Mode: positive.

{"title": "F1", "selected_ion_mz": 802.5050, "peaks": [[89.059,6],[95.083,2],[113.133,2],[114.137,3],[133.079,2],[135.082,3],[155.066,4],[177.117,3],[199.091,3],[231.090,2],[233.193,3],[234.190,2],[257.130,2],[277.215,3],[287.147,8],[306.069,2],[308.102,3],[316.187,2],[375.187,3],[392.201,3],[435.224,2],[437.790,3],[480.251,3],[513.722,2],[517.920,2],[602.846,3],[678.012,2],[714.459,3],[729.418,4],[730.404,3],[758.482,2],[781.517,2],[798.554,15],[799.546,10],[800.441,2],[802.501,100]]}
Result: By mass alone: 113.133 C8H17+, 89.059 C4H9O2+. Often a marker: 89.059 (polyethylene glycol unit); isomers are possible. No formula scored well. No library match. Observed at 10.7 min.

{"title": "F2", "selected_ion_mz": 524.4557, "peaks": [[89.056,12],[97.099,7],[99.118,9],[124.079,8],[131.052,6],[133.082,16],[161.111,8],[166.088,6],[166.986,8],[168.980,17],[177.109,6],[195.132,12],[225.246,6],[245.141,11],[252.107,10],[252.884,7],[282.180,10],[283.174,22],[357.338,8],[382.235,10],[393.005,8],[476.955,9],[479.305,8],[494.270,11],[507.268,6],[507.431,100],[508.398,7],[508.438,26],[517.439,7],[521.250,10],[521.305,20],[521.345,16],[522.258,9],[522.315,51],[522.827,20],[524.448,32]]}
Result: Ion formula C28H62NO7+; adduct and structure open. This scan alone may not settle the call. Observed at 10.7 min.

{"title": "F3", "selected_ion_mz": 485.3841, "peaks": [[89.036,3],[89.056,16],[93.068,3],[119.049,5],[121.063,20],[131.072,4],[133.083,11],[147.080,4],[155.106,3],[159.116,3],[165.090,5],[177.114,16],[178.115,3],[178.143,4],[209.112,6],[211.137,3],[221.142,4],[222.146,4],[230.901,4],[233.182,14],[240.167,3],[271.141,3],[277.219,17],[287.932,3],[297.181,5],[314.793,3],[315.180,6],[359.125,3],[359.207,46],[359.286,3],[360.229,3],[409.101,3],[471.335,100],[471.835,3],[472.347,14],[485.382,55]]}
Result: Best ion formula, uncertain: C26H54NaO6+. This ion alone may not settle the call. Some main peaks are unassigned, so the spectrum may be mixed. Observed at 10.7 min.

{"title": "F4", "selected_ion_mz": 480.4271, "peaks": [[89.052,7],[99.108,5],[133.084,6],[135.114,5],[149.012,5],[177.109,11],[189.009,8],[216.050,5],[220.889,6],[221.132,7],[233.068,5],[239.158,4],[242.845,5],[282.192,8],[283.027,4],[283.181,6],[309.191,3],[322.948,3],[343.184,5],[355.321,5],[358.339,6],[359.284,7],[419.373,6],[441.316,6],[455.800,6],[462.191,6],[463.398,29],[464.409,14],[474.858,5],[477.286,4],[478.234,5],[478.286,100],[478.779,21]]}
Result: Ion formula C26H58NO6+; adduct and structure open. This scan alone may not settle the call. Some main peaks are unassigned, so the spectrum may be mixed. Observed at 10.7 min.

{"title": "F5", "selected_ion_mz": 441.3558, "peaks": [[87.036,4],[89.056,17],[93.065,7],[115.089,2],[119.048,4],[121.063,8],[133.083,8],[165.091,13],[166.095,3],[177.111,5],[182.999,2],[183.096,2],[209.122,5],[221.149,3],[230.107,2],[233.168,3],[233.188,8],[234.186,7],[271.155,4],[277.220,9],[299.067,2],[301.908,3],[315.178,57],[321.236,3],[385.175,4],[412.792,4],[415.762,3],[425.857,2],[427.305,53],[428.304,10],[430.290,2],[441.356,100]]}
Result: Ion formula C24H50NaO5+; adduct and structure open. This ion alone may not settle the call. Observed at 10.7 min.

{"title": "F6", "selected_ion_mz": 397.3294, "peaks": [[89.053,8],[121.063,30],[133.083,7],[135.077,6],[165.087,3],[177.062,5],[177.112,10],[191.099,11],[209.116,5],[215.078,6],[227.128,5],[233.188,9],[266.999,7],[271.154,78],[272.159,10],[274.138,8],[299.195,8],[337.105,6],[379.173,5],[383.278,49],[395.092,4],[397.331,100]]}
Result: Ion formula C22H46NaO4+; adduct and structure open. This ion alone may not settle the call. Some main peaks are unassigned, so the spectrum may be mixed. Observed at 10.8 min.

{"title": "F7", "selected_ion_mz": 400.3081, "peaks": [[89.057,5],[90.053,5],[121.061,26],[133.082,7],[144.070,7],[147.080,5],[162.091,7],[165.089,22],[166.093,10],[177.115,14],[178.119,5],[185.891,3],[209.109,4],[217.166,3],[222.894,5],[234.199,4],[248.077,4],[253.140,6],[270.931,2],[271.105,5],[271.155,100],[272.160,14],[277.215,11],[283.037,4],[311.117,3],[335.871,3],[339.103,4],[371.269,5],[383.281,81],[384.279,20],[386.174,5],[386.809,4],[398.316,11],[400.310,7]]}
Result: [M+NH4]+ of C22H38O5; best candidate, uncertain: Triton X-45(n=4), CC(C)(C)CC(C)(C)c1ccc(OCCOCCOCCOCCO)cc1. Class: Benzene and substituted derivatives. Observed at 10.8 min.
Peak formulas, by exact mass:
- 383.281 = C22H39O5+ (loss of NH3)
- 271.155 = C14H23O5+
- 165.089 = C10H13O2+
- 162.091 = C10H12NO+
- 147.080 = C10H11O+
Structure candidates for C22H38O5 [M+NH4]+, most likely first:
- Triton X-45(n=4), CC(C)(C)CC(C)(C)c1ccc(OCCOCCOCCOCCO)cc1, p=0.68
- none of these, p=0.32

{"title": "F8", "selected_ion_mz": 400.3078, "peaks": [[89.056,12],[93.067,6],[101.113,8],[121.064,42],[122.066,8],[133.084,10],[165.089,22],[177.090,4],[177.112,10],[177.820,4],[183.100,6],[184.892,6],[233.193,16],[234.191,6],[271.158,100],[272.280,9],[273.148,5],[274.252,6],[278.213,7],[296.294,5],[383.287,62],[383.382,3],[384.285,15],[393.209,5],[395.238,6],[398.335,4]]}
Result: Ion formula C22H42NO5+; adduct and structure open. This scan alone may not settle the call. Observed at 10.8 min.

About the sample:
Organism: Citrus sinensis
Instrument: maXis 4G
Extract: ethanol (100%)
Material: leaf
Project: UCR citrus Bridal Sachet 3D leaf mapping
Keywords: citrus, orange, HLB, greening, leaf
